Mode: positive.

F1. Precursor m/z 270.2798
{"MZ": [83.0853,84.0811,111.1172,238.2426,252.2714,259.0441,270.2795], "intensity": [10,2,3,3,3,3,100], "annotation": ["C6H11+","C5H10N+","C8H15+","","","","precursor"]}
Identity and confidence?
Ion C17H36NO+, likely [M+H]+ of C17H35NO; structure open. RT = 485 s

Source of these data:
Species: Homo sapiens
Acquired on: maXis
This injection: material: feces
Dataset: Danone fermentation study
Keywords: fecal, fermentation, fermented foods
MassIVE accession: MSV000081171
